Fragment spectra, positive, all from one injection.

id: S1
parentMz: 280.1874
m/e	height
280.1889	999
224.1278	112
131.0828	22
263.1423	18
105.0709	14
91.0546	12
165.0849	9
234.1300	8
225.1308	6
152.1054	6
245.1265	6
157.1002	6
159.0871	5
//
Tentative formulas, best first: C16H26NO3+, score 0.16. It comes off at 3.2 min.

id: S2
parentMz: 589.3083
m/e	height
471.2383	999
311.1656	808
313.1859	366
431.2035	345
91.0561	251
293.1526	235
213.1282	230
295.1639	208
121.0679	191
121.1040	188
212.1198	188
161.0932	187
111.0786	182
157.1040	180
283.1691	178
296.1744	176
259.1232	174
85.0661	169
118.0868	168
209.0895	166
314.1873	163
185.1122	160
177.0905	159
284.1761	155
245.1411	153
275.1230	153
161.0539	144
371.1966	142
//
Best ion formula, uncertain: C31H45N2O9+. Another ion of the same compound would help confirm this. It comes off at 3.3 min.
Peak formulas, by exact mass: 85.0661 C5H9O+; 111.0786 C7H11O+; 118.0868 C5H12NO2+; 161.0539 C5H9N2O4+; 161.0932 C6H13N2O3+; 177.0905 C11H13O2+; 213.1282 C15H17O+; 259.1232 C18H15N2+; 275.1230 C11H19N2O6+; 283.1691 C19H23O2+; 293.1526 C20H21O2+; 295.1639 C15H23N2O4+; 311.1656 C20H23O3+; 313.1859 C13H29O8+; 371.1966 C21H27N2O4+

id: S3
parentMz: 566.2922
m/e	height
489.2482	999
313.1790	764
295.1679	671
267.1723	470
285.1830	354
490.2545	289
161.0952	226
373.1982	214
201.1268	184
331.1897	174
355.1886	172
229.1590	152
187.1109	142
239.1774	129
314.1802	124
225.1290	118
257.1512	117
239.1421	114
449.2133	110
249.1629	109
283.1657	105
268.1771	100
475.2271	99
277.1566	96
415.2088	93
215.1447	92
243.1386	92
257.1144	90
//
Best ion formula, uncertain: C29H44NO10+. It comes off at 3.5 min.
Peak formulas, by exact mass: 161.0952 C11H13O+; 187.1109 C13H15O+; 201.1268 C14H17O+; 215.1447 C15H19O+; 225.1290 C16H17O+; 229.1590 C16H21O+; 239.1421 C17H19O+; 239.1774 C18H23+; 243.1386 C16H19O2+; 249.1629 C19H21+; 257.1144 C16H17O3+; 257.1512 C17H21O2+; 267.1723 C19H23O+; 277.1566 C20H21O+; 283.1657 C19H23O2+; 285.1830 C19H25O2+; 295.1679 C20H23O2+; 313.1790 C20H25O3+; 331.1897 C20H27O4+; 355.1886 C22H27O4+; 373.1982 C22H29O5+; 415.2088 C24H31O6+; 449.2133 C24H33O8+; 475.2271 C26H35O8+ (C3H9NO2 lost); 489.2482 C27H37O8+ (C2H7NO2 lost)

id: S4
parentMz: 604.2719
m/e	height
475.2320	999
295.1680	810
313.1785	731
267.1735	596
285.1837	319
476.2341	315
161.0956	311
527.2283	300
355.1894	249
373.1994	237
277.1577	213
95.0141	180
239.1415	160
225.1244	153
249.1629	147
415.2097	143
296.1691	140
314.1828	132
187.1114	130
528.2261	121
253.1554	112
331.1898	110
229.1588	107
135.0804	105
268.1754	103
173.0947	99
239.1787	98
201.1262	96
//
Mass differences fit C5H7NO3 to 475.2320. Tentative formulas, best first: C31H42NO11+, score 0.11. It comes off at 3.5 min.

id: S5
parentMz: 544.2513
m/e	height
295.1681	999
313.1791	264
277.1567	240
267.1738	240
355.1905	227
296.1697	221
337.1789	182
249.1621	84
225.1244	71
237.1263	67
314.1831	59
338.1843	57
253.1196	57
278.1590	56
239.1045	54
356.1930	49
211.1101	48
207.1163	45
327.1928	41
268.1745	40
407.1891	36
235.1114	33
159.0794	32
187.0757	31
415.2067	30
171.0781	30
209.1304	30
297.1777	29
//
C29H38NO9+; most likely C29H34O9 as [M+NH4]+. No structure assigned. It comes off at 3.6 min.
Peak formulas, by exact mass: 207.1163 C16H15+; 211.1101 C15H15O+; 225.1244 C16H17O+; 237.1263 C17H17O+; 239.1045 C16H15O2+; 249.1621 C19H21+; 253.1196 C17H17O2+; 267.1738 C19H23O+; 277.1567 C20H21O+; 295.1681 C20H23O2+; 313.1791 C20H25O3+; 327.1928 C21H27O3+; 337.1789 C22H25O3+; 355.1905 C22H27O4+

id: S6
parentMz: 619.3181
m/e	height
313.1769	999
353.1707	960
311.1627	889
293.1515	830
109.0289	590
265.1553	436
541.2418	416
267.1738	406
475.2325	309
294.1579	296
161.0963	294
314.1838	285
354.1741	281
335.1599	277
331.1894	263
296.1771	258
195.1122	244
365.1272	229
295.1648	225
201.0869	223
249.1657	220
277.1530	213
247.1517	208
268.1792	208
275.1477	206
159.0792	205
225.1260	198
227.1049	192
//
Best ion formula, uncertain: C32H47N2O10+. Another ion of the same compound would help confirm this. It comes off at 3.7 min.
Peak formulas, by exact mass: 109.0289 C6H5O2+; 159.0792 C11H11O+; 161.0963 C11H13O+; 195.1122 C10H15N2O2+; 201.0869 C8H13N2O4+; 225.1260 C16H17O+; 227.1049 C15H15O2+; 247.1517 C12H23O5+; 249.1657 C19H21+; 267.1738 C19H23O+; 275.1477 C13H23O6+; 277.1530 C15H21N2O3+; 295.1648 C15H23N2O4+; 541.2418 C30H37O9+ (C2H10N2O lost)

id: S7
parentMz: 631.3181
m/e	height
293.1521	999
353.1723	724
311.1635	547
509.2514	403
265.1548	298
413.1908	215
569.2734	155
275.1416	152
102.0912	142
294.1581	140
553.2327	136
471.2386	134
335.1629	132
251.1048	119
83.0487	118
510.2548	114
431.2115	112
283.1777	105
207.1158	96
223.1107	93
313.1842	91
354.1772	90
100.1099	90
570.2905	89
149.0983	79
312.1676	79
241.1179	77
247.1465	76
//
Best ion formula, uncertain: C33H47N2O10+. Another ion of the same compound would help confirm this. It comes off at 3.9 min.
Peak formulas, by exact mass: 83.0487 C5H7O+; 102.0912 C5H12NO+; 207.1158 C16H15+; 223.1107 C16H15O+; 241.1179 C11H17N2O4+; 265.1548 C14H21N2O3+; 311.1635 C20H23O3+; 313.1842 C13H29O8+; 471.2386 C27H35O7+; 569.2734 C32H41O9+ (CH6N2O lost)

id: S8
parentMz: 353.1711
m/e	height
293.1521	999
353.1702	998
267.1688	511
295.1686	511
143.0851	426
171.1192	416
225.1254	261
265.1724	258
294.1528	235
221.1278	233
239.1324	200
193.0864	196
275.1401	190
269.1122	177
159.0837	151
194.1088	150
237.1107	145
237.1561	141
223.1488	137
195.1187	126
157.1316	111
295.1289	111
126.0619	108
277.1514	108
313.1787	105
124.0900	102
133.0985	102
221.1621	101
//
Best ion formula, uncertain: C20H26NaO4+. It comes off at 4.1 min.
Peak formulas, by exact mass: 143.0851 C11H11+; 193.0864 C11H13O3+; 195.1187 C15H15+; 223.1488 C17H19+; 267.1688 C17H24NaO+ (C3H2O3 lost); 269.1122 C15H18NaO3+ (C5H8O lost); 353.1702 C20H26NaO4+ precursor

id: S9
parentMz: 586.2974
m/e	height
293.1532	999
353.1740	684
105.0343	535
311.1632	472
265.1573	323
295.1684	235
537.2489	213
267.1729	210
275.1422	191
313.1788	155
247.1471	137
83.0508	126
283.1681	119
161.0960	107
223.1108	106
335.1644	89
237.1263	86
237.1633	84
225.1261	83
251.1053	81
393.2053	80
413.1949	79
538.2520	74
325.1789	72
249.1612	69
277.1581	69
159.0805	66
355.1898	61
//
C32H44NO9+; most likely C32H40O9 as [M+NH4]+. No structure assigned. This scan alone may not settle the call. It comes off at 4.2 min.
Peak formulas, by exact mass: 83.0508 C5H7O+; 105.0343 C7H5O+; 159.0805 C11H11O+; 161.0960 C11H13O+; 223.1108 C16H15O+; 225.1261 C16H17O+; 237.1263 C17H17O+; 237.1633 C18H21+; 247.1471 C19H19+; 249.1612 C19H21+; 251.1053 C17H15O2+; 265.1573 C19H21O+; 267.1729 C19H23O+; 275.1422 C20H19O+; 277.1581 C20H21O+; 283.1681 C19H23O2+; 293.1532 C20H21O2+; 295.1684 C20H23O2+; 311.1632 C20H23O3+; 313.1788 C20H25O3+; 325.1789 C21H25O3+; 335.1644 C22H23O3+; 353.1740 C22H25O4+; 355.1898 C22H27O4+; 393.2053 C25H29O4+; 413.1949 C24H29O6+; 537.2489 C31H37O8+ (CH7NO lost)

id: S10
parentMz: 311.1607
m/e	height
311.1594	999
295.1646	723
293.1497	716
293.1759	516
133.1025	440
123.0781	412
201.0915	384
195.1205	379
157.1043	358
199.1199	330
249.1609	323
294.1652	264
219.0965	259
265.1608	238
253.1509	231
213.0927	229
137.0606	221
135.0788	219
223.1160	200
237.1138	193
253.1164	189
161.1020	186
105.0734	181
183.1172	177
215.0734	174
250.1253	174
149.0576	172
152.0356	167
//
Mass differences fit H2O to 293.1497. It comes off at 4.2 min.

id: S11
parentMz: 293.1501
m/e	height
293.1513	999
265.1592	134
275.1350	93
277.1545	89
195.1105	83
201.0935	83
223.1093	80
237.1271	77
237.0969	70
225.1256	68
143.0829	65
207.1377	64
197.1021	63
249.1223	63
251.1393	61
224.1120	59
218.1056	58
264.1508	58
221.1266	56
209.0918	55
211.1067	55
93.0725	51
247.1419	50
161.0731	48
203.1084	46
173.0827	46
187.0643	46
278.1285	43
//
Ion formula C20H21O2+; adduct and structure open. Possibly formed in the source. It comes off at 4.3 min.

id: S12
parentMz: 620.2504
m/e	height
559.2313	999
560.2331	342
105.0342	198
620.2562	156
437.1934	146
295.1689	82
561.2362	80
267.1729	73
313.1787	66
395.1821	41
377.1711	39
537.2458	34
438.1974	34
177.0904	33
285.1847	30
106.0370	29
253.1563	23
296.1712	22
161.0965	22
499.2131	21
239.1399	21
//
Tentative formulas, best first: C34H38NO10+, score 0.15. It comes off at 4.5 min.

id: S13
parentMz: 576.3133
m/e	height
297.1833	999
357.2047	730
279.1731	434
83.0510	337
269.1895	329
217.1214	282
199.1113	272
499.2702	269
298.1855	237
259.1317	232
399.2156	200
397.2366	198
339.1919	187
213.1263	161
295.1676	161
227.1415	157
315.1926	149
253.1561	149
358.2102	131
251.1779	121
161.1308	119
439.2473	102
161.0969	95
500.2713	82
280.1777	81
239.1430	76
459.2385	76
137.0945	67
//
Tentative formulas, best first: C24H51NO12P+, score 0.14. It comes off at 4.5 min.

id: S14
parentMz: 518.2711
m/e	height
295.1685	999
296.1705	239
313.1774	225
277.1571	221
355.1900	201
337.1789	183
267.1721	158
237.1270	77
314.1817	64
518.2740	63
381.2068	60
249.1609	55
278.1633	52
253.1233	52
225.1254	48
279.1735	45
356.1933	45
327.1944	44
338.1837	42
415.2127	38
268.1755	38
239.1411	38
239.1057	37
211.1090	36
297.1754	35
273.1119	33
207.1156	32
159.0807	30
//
Best ion formula, uncertain: C26H41NNaO8+. Another ion of the same compound would help confirm this. It comes off at 4.6 min.
Peak formulas, by exact mass: 253.1233 C17H17O2+; 295.1685 C18H24NaO2+; 337.1789 C20H26NaO3+

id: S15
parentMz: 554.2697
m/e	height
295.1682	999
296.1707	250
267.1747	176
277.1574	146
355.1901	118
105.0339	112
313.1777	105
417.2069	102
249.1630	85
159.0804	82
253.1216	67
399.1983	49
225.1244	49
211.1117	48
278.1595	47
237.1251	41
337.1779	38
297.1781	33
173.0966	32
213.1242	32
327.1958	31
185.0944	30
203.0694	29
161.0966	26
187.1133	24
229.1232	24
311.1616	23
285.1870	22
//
C31H40NO8+; most likely C31H36O8 as [M+NH4]+. No structure assigned. Likely class: Prenol lipids. It comes off at 4.7 min.
Peak formulas, by exact mass: 105.0339 C7H5O+; 159.0804 C11H11O+; 211.1117 C15H15O+; 225.1244 C16H17O+; 237.1251 C17H17O+; 249.1630 C19H21+; 253.1216 C17H17O2+; 267.1747 C19H23O+; 277.1574 C20H21O+; 295.1682 C20H23O2+; 313.1777 C20H25O3+; 355.1901 C22H27O4+; 399.1983 C20H31O8+; 417.2069 C27H29O4+

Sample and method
Source given for the study: eudicotyledons
MS platform: Maxis II q-TOF
Preparation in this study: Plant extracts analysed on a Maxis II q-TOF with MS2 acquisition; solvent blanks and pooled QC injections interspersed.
Dataset: Various plant parts
MassIVE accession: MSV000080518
